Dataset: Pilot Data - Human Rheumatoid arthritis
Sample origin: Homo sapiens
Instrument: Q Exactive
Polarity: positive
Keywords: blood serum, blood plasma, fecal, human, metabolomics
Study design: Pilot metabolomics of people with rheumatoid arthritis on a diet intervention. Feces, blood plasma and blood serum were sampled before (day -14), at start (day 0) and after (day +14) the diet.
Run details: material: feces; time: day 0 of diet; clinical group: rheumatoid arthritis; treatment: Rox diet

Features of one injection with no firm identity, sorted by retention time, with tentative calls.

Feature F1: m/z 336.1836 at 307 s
peak 69.070 56 = C5H9+; peak 81.070 45 = C6H9+; peak 83.086 38; peak 95.086 47 = C7H11+; peak 102.092 41 = C5H12NO+; peak 107.086 45 = C8H11+; peak 158.154 240 = C9H20NO+; peak 164.028 35; peak 247.100 999 = C14H16ClN2+ (C4H11NO lost); peak 247.125 59 = C16H20Cl+ (C2H7N3O lost); peak 284.144 94; peak 292.135 38; peak 293.150 125; peak 336.184 511 = C18H27ClN3O+ precursor
Interpretation: [M+H]+ of C18H26ClN3O, probably Hydroxychloroquine, CCN(CCO)CCCC(C)Nc1ccnc2cc(Cl)ccc12. Likely class: Quinolines and derivatives.
Structure candidates for C18H26ClN3O [M+H]+, most likely first: 0.74 Hydroxychloroquine, CCN(CCO)CCCC(C)Nc1ccnc2cc(Cl)ccc12; 0.09 CC[N+]([O-])(CC)CCCC(C)Nc1ccnc2cc(Cl)ccc12; 0.17 none of these

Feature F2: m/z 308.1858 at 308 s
peak 71.086 103 = C5H11+; peak 81.070 123 = C6H9+; peak 85.101 63 = C6H13+; peak 95.086 168 = C7H11+; peak 125.097 61 = C8H13O+; peak 133.948 55; peak 136.039 629 = C7H6NO2+; peak 136.944 61; peak 154.050 129 = C7H8NO3+; peak 155.142 72 = C10H19O+; peak 220.906 140; peak 251.276 75; peak 269.334 53; peak 285.161 92; peak 287.063 67; peak 290.176 376 = C17H24NO3+ (H2O lost); peak 308.186 999 = C17H26NO4+ precursor
Interpretation: Tentatively 5-(decanoylamino)-2-hydroxybenzoic acid, CCCCCCCCCC(=O)Nc1ccc(O)c(C(=O)O)c1 (C17H25NO4, [M+H]+). Likely class: Benzene and substituted derivatives.
Structure candidates for C17H25NO4 [M+H]+, most likely first: 0.66 5-(decanoylamino)-2-hydroxybenzoic acid, CCCCCCCCCC(=O)Nc1ccc(O)c(C(=O)O)c1; 0.34 none of these

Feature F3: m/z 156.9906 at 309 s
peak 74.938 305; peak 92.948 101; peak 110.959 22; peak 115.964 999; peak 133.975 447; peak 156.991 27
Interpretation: Likely inorganic or metal-containing ion.

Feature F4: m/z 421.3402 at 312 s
peak 53.953 25; peak 57.975 23; peak 80.911 26; peak 84.107 26; peak 126.014 31; peak 126.053 518 = C4H9NNaO2+; peak 206.126 27; peak 218.772 26; peak 232.892 26; peak 247.886 29; peak 286.981 27; peak 296.295 160 = C19H38NO+; peak 318.277 400 = C19H37NNaO+; peak 363.335 438 = C21H44N2NaO+ (C2H2O2 lost); peak 421.340 999 = C23H46N2NaO3+ precursor
Interpretation: Likely pendecamaine, CCCCCCCCCCCCCCCC(=O)NCCC[N+](C)(C)CC(=O)[O-] or a close isomer (C23H46N2O3, [M+Na]+).
Structure candidates for C23H46N2O3 [M+Na]+, most likely first: 0.77 pendecamaine, CCCCCCCCCCCCCCCC(=O)NCCC[N+](C)(C)CC(=O)[O-]; 0.23 none of these

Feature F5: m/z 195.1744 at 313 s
peak 56.965 43; peak 57.070 299 = C4H9+; peak 64.978 43; peak 84.960 270; peak 86.091 36; peak 90.986 38; peak 95.049 85 = C6H7O+; peak 102.970 46; peak 109.101 46 = C8H13+ (C5H10O lost); peak 112.967 159; peak 115.112 37; peak 125.007 38; peak 130.977 73; peak 135.117 67 = C10H15+ (C3H8O lost); peak 136.039 77; peak 136.048 68; peak 139.112 999 = C9H15O+ (C4H8 lost); peak 148.977 89; peak 154.050 406; peak 167.071 88; peak 195.174 631 = C13H23O+ precursor
Interpretation: C13H23O+; most likely C13H22O as [M+H]+. No structure assigned.

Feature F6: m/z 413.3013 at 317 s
peak 84.081 48 = C5H10N+; peak 115.086 22; peak 116.034 161 = C4H6NO3+; peak 145.061 999 = C5H9N2O3+; peak 187.071 44 = C7H11N2O4+; peak 301.141 20; peak 395.292 103
Interpretation: Ion formula C22H41N2O5+; adduct and structure open. A better scan would help confirm this.

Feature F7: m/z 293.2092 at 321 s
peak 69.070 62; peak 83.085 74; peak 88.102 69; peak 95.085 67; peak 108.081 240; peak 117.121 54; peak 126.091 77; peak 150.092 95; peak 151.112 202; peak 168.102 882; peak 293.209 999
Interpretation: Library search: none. No confident formula. Small ions: 95.085 C7H11+, 83.085 C6H11+, 69.070 C5H9+.

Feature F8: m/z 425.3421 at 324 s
peak 69.070 114 = C5H9+; peak 81.070 188 = C6H9+; peak 83.086 59 = C6H11+; peak 95.085 172 = C7H11+; peak 107.086 73 = C8H11+; peak 109.101 133 = C8H13+; peak 111.117 72 = C8H15+; peak 121.101 56 = C9H13+; peak 123.117 114 = C9H15+; peak 149.096 65 = C10H13O+; peak 165.091 999 = C10H13O2+; peak 177.090 63; peak 177.162 57; peak 199.148 51 = C15H19+; peak 205.123 105 = C13H17O2+; peak 217.123 90 = C14H17O2+; peak 219.139 56; peak 269.313 54; peak 271.999 54; peak 322.311 81; peak 425.341 168 = C29H45O2+ precursor
Interpretation: Tentatively alpha-Tocotrienol, CC(C)=CCCC(C)=CCCC(C)=CCCC1(C)CCc2c(C)c(O)c(C)c(C)c2O1 (C29H44O2, [M+H]+). Likely class: Prenol lipids.
Structure candidates for C29H44O2 [M+H]+, most likely first: 0.64 alpha-Tocotrienol, CC(C)=CCCC(C)=CCCC(C)=CCCC1(C)CCc2c(C)c(O)c(C)c(C)c2O1; 0.03 C=CC(=C(C)CCC=C(C)CCCC(C)C)C1(C)CCc2c(C)c(O)c(C)c(C)c2O1; 0.33 none of these
